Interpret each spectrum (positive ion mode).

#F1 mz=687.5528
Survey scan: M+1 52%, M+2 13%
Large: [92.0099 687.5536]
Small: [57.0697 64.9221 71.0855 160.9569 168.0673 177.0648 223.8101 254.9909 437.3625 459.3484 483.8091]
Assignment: The ion is C41H76NaO6+. A better scan would help confirm this. RT = 22.3 min CE 30.

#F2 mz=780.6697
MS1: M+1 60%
Large: [57.0697 [C4H9+] 67.0539 [C5H7+] 71.0855 [C5H11+] 85.1013 [C6H13+] 95.0848 [C7H11+] 102.1275 [C6H16N+] 109.1009 [C8H13+] 155.1062 [C9H15O2+] 233.7659 333.1242 481.3822 493.3862 [C30H53O5+] 591.5290]
Assignment: Probably HexCer 41:1;O2, C47H91NO8, as [M+H-H2O]+. A better scan would help confirm this. RT = 22.2 min CE 30.

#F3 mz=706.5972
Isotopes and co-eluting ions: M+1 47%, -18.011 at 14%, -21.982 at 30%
Large: [50.0345 63.8981 71.0853 [C5H11+] 74.9063 81.0698 [C6H9+] 85.1010 [C6H13+] 89.0128 92.0081 92.0128 95.0852 [C7H11+] 109.1010 [C8H13+] 411.8003 558.7988]
Assignment: Best ion formula, uncertain: C43H80NO6+. RT = 22.2 min CE 30.

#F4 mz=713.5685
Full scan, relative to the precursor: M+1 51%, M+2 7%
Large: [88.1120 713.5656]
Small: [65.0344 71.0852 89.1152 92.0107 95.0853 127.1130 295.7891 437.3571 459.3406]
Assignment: The ion is C43H78NaO6+. Another ion of the same compound would help confirm this. RT = 22.3 min CE 30.

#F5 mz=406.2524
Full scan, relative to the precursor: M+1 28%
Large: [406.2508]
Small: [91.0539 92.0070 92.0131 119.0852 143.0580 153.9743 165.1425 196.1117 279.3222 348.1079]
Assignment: Best ion formula, uncertain: C30H32N+. A better scan would help confirm this. RT = 22.2 min CE 30.

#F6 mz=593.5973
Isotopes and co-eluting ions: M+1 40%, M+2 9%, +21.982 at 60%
Large: [310.3097 [C20H40NO+]]
Small: [92.0099 147.0068 173.9056 309.3260 [C20H41N2+] 327.3366 [C20H43N2O+] 340.8034 397.2621 495.6803 516.1473 526.1666 593.5956 [C38H77N2O2+ (precursor)]]
Assignment: Likely CCCCCCCCCCCCCCCCCC(=O)NCCNC(=O)CCCCCCCCCCCCCCCCC or a close isomer (C38H76N2O2, [M+H]+). Class: Fatty Acyls. RT = 22.2 min CE 30.
Ranked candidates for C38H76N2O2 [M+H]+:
74% CCCCCCCCCCCCCCCCCC(=O)NCCNC(=O)CCCCCCCCCCCCCCCCC
26% not listed

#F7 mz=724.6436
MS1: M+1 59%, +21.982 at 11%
Large: [74.0963 [C4H12N+]]
Small: [57.0699 [C4H9+] 60.0808 [C3H10N+] 92.0121 200.1367 344.0410 499.5435]
Assignment: Best ion formula, uncertain: C44H86NO6+. A better scan would help confirm this. RT = 22.3 min CE 30.

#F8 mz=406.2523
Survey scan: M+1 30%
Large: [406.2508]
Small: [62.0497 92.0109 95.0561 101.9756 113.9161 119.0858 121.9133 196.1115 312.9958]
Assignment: [M+H]+ of C30H31N, probably diAMS, CC(C)(c1ccccc1)c1ccc(Nc2ccc(C(C)(C)c3ccccc3)cc2)cc1. RT = 22.3 min CE 30.

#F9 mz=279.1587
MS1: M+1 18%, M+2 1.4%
Large: [149.0229 [C8H5O3+]]
Small: [57.0700 [C4H9+] 71.0853 [C5H11+] 167.0334 [C8H7O4+]]
Assignment: [M+H]+ of C16H22O4; best candidate, uncertain: MEHP, CCCCC(CC)COC(=O)c1ccccc1C(=O)O. RT = 22.3 min CE 30.
Ranked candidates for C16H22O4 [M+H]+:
67% MEHP, CCCCC(CC)COC(=O)c1ccccc1C(=O)O
4% Octyl hydrogen phthalate, CCCCCCCCOC(=O)c1ccccc1C(=O)O
29% not listed

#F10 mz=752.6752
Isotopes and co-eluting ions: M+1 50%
Large: [88.1120 102.1274]
Small: [56.8928 60.0807 61.9475 62.9020 74.0966 85.1009 [C6H13+] 92.0073 92.0119 332.2860 521.4578 626.8592 744.5099]
Assignment: Best ion formula, uncertain: C46H90NO6+. A better scan would help confirm this. RT = 22.3 min CE 30.

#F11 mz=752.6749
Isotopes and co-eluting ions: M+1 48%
Large: [102.1275]
Small: [74.0964 85.1013 [C6H13+] 88.1121 92.0069 92.0129 193.2409 399.4466 419.9082 530.1342]
Assignment: Best ion formula, uncertain: C46H90NO6+. A better scan would help confirm this. RT = 22.2 min CE 30.

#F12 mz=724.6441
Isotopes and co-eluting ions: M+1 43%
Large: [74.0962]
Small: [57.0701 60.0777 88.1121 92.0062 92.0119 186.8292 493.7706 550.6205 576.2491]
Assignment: By mass alone: 88.1121 C5H14N+, 74.0962 C4H12N+, 57.0701 C4H9+. Formula candidates: C44H86NO6+ (score 0.89, explains 49%). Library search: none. RT = 22.2 min CE 30.

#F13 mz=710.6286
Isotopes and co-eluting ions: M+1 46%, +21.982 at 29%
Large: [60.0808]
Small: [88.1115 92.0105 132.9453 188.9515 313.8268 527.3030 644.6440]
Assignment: Best ion formula, uncertain: C43H84NO6+. RT = 22.2 min CE 30.

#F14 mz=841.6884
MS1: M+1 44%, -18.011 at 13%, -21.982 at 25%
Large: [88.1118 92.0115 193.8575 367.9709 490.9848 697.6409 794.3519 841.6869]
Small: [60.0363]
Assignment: Best ion formula, uncertain: C51H94NaO7+. Another ion of the same compound would help confirm this. RT = 22.3 min CE 30.

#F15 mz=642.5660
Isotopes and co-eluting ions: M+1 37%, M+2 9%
Large: [57.0700 [C4H9+] 71.0489 [C4H7O+] 71.0854 [C5H11+] 81.0696 [C6H9+] 85.1010 [C6H13+] 95.0852 [C7H11+] 109.1008 [C8H13+] 369.2973 383.3132 397.3300 [C24H45O4+] 523.4677 537.4850 [C34H65O4+]]
Small: [67.0541 [C5H7+] 69.0697 [C5H9+] 83.0854 [C6H11+] 85.0645 [C5H9O+] 92.0080 92.0135 97.1010 [C7H13+] 111.1169 [C8H15+] 123.1164 [C9H15+] 137.1320 [C10H17+] 151.1475 [C11H19+] 225.2215 [C15H29O+] 239.2362 [C16H31O+] 259.0190 355.2802 508.4346]
Assignment: The ion is C38H76NO6+. Class: Glycerolipids. RT = 22.2 min CE 30.

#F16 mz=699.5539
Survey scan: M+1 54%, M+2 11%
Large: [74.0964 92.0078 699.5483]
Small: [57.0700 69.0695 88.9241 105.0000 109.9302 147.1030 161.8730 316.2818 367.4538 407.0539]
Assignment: The ion is C42H76NaO6+. Another ion of the same compound would help confirm this. Much of the strong signal is not assigned to this ion. RT = 22.3 min CE 30.

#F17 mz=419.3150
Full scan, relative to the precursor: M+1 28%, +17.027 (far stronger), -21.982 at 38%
Large: [57.0699 [C4H9+] 71.0853 [C5H11+] 85.1009 [C6H13+] 149.0226 [C8H5O3+]]
Small: [92.0098 103.0879 118.8521 127.8870 236.7918 261.3193 354.7427]
Assignment: Likely formula C26H42O4 ([M+H]+, ion C26H43O4+). RT = 22.3 min CE 30.
Ranked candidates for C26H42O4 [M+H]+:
30% Diisononyl phthalate, CC(C)CCCCCCOC(=O)c1ccccc1C(=O)OCCCCCCC(C)C
5% Bis(3,5,5-trimethylhexyl) phthalate, CC(CCOC(=O)c1ccccc1C(=O)OCCC(C)CC(C)(C)C)CC(C)(C)C
3% bis(2,4-dimethylheptyl) benzene-1,2-dicarboxylate, CCCC(C)CC(C)COC(=O)c1ccccc1C(=O)OCC(C)CC(C)CCC
62% not listed

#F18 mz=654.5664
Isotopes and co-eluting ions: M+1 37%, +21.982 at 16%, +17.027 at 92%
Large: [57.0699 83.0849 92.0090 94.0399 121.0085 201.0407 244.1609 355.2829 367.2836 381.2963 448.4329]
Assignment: Best ion formula, uncertain: C39H76NO6+. RT = 22.2 min CE 30.

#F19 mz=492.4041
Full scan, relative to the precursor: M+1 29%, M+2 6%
Large: [102.1275]
Small: [60.0807 85.1010 [C6H13+]]
Assignment: Best ion formula, uncertain: C30H54NO4+. RT = 22.3 min CE 30.

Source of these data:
Source: Mus musculus
Instrument: Thermo Q Exactive Orbitrap
Dose: 100 uM
Treatment: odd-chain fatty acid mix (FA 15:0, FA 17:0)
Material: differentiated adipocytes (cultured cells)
Time: 96 h
Genotype: wild type
Strain: 3T3-L1
Dataset: Quantifying acyl-chain diversity in isobaric compound lipids containing monomethyl branched-chain fatty acids
Repository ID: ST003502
